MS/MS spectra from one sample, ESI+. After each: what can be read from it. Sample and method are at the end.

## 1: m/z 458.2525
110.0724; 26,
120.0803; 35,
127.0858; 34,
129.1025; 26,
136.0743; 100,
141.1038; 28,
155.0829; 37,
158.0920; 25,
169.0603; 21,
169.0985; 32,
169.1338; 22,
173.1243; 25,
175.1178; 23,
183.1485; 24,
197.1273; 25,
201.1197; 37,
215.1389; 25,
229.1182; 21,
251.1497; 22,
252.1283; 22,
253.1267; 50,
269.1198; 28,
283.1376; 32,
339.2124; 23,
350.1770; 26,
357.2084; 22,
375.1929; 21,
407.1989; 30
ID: Fragments with one fitting formula: 120.0803 C8H10N+. RT 195 s.

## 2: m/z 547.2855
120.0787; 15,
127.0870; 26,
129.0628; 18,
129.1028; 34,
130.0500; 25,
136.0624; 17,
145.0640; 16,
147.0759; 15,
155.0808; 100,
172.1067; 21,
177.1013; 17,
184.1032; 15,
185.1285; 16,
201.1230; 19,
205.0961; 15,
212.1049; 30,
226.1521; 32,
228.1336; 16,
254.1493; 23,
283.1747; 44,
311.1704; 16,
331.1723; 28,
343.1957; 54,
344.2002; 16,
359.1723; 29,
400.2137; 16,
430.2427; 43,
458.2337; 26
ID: Fragments with one fitting formula: 130.0500 C5H8NO3+. RT 199 s.

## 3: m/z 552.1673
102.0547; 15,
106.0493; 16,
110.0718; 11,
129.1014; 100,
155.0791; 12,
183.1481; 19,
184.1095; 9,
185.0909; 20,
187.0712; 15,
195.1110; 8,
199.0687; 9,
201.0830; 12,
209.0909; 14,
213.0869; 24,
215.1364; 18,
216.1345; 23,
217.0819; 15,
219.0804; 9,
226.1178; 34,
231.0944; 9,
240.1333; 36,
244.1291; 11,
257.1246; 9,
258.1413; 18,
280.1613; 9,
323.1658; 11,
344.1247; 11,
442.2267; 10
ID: Fragments with one fitting formula: 106.0493 C3H8NO3+, 102.0547 C4H8NO2+. RT 219 s.

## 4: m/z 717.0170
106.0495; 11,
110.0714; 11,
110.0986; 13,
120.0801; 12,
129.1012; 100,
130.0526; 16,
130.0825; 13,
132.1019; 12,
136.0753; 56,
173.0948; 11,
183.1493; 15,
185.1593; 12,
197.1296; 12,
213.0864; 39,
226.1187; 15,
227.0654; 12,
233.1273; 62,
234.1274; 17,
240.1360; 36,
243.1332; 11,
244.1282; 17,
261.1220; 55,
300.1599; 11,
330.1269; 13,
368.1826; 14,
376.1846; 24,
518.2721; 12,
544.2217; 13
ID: Fragments with one fitting formula: 106.0495 C3H8NO3+. RT 220 s.

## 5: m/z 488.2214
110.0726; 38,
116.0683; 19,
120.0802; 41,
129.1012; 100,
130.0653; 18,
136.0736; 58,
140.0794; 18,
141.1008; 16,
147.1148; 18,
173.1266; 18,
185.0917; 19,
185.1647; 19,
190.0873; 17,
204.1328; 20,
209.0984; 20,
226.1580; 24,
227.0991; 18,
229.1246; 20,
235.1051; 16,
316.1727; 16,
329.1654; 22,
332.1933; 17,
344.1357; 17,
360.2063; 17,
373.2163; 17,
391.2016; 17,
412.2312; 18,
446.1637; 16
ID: Fragments with one fitting formula: 130.0653 C9H8N+. RT 232 s.

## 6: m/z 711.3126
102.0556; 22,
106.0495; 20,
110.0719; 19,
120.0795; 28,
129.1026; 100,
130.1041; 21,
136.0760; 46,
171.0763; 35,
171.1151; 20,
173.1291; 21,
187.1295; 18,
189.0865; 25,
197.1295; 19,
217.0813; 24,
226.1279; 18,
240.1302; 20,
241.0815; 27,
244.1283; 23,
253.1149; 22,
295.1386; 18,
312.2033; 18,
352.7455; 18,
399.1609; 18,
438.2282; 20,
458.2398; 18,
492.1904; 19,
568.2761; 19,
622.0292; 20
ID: Fragments with one fitting formula: 106.0495 C3H8NO3+, 102.0556 C4H8NO2+. RT 240 s.

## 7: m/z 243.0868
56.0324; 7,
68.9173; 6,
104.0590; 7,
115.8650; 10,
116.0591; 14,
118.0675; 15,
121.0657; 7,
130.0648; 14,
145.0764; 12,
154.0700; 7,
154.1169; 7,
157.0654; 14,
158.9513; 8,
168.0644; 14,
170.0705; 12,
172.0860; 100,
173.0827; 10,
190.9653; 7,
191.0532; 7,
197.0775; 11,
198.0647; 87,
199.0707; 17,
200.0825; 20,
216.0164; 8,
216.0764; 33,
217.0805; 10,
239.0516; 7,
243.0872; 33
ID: [M+H]+ of C12H10N4O2, probably lumichrome, Cc1cc2nc3[nH]c(=O)[nH]c(=O)c3nc2cc1C. Likely class: Pteridines and derivatives. RT 245 s.
Possible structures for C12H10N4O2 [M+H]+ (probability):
  lumichrome, Cc1cc2nc3[nH]c(=O)[nH]c(=O)c3nc2cc1C: 0.85
  something else: 0.15
Annotated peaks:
  121.0657: C8H9O+
  130.0648: C9H8N+
  145.0764: C9H9N2+
  170.0705: C10H8N3+
  172.0860: C10H10N3+
  173.0827: C9H9N4+
  198.0647: C11H8N3O+
  200.0825: C11H10N3O+
  216.0764: C11H10N3O2+
  243.0872: C12H11N4O2+ (precursor)

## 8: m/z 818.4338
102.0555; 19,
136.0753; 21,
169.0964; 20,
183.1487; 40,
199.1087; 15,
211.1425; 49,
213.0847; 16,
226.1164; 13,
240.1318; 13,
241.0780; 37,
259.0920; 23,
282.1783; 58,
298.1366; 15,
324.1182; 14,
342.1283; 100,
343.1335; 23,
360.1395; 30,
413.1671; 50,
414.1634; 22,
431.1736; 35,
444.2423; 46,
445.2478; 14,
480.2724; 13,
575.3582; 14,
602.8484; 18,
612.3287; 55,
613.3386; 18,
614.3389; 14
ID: Fragments with one fitting formula: 102.0555 C4H8NO2+. RT 252 s.

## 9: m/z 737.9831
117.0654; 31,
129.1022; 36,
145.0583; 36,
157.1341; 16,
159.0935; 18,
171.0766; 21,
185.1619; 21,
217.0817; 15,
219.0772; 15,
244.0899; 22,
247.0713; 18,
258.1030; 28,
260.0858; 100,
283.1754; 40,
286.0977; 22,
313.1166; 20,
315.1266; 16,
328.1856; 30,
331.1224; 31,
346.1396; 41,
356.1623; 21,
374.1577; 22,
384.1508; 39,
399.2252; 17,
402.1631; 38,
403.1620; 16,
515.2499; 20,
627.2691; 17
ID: Fragments with one fitting formula: 157.1341 C8H17N2O+. RT 263 s.

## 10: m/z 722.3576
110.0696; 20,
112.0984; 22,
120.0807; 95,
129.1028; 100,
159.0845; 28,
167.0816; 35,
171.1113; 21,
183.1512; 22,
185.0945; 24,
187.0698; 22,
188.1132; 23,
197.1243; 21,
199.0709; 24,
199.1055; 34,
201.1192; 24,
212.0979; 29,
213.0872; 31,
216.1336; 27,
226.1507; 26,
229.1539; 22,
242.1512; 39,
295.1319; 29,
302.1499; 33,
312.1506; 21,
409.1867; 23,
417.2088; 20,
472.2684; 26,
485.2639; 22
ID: Fragments with one fitting formula: 120.0807 C8H10N+. RT 305 s.

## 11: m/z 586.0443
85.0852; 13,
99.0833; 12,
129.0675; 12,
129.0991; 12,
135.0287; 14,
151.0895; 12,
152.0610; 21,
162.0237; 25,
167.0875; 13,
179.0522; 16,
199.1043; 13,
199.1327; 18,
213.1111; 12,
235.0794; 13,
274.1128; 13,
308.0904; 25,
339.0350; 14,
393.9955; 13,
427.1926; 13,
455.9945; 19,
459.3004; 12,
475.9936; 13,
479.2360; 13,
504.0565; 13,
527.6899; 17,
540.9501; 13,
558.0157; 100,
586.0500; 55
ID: Losses from the precursor: C2H4 to 558.0157. RT 354 s.

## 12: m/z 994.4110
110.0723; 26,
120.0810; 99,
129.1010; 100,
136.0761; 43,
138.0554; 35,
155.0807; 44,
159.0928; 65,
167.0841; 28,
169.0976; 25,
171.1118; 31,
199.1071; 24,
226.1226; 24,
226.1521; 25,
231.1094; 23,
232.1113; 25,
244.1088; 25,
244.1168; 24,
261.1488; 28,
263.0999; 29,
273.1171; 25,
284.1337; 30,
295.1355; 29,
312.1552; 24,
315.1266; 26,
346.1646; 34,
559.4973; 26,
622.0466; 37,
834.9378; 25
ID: Fragments with one fitting formula: 120.0810 C8H10N+. RT 360 s.

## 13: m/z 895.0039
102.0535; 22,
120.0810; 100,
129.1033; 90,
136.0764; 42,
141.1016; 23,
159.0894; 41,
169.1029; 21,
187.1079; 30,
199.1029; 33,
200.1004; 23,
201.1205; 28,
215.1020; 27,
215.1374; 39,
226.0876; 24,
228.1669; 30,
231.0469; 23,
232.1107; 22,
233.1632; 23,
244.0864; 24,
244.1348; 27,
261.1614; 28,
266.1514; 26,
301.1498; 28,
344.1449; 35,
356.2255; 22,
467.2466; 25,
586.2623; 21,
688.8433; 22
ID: Fragments with one fitting formula: 136.0764 C8H10NO+, 120.0810 C8H10N+, 102.0535 C4H8NO2+. RT 379 s.

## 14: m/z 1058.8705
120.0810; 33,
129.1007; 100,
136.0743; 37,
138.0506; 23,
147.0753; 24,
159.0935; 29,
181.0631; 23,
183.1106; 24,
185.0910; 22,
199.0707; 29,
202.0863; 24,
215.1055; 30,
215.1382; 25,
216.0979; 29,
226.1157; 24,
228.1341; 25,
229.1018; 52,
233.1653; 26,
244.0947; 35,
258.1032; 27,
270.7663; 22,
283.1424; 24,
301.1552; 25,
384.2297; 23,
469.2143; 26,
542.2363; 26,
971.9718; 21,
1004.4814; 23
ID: Fragments with one fitting formula: 147.0753 C5H11N2O3+, 120.0810 C8H10N+. RT 380 s.

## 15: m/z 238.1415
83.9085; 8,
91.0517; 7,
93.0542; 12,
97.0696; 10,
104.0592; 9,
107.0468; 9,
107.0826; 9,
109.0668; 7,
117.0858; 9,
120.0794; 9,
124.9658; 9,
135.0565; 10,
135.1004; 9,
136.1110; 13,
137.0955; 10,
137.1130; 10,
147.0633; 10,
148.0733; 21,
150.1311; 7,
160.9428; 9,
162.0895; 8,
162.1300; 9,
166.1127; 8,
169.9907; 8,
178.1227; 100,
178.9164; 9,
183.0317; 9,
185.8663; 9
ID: Ion C13H20NO3+, likely [M+H]+ of C13H19NO3; structure open. A better scan would help confirm this. RT 383 s.
Annotated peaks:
  93.0542: C3H9O3+
  120.0794: C8H10N+
  135.1004: C6H15O3+
  136.1110: C9H14N+
  137.0955: C9H13O+
  178.1227: C11H16NO+

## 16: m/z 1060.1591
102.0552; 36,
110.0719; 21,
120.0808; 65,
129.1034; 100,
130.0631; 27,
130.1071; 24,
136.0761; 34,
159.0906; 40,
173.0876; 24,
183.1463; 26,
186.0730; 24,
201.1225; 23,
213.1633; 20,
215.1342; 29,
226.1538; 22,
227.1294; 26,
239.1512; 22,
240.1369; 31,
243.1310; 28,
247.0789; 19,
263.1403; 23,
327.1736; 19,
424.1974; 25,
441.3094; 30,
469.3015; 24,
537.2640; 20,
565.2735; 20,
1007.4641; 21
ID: Fragments with one fitting formula: 120.0808 C8H10N+, 102.0552 C4H8NO2+. RT 386 s.

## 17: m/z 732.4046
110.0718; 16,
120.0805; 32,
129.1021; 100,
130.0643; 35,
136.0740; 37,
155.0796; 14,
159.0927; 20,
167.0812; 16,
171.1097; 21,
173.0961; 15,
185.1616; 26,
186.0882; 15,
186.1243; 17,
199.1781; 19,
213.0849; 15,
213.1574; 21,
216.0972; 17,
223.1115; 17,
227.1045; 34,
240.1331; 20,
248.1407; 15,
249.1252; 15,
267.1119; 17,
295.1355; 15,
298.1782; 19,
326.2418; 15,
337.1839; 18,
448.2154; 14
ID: Fragments with one fitting formula: 120.0805 C8H10N+. RT 388 s.

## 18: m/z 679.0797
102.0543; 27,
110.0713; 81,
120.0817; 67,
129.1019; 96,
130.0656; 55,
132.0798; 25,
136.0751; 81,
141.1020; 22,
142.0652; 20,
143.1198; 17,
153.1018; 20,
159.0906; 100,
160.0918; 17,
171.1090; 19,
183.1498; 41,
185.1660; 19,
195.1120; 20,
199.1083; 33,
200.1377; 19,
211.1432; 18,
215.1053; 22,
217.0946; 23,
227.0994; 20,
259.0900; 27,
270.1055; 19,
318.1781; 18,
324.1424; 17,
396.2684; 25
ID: Fragments with one fitting formula: 142.0652 C10H8N+, 130.0656 C9H8N+, 120.0817 C8H10N+, 102.0543 C4H8NO2+. RT 391 s.

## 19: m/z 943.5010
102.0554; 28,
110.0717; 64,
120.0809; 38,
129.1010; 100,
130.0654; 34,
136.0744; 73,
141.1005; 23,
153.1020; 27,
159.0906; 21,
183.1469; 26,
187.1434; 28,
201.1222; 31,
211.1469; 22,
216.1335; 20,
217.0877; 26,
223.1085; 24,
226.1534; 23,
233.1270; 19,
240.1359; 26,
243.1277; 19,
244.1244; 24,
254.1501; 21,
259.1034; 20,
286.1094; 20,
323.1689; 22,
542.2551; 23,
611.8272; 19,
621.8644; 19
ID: Fragments with one fitting formula: 130.0654 C9H8N+, 120.0809 C8H10N+, 102.0554 C4H8NO2+. RT 394 s.

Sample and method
Organism: Homo sapiens
Instrument: maXis
Method: aqueous extract, maXis
Material: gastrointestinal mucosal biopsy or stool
Dataset: Human dataset
Keywords: Human, Gastrointestinal tract
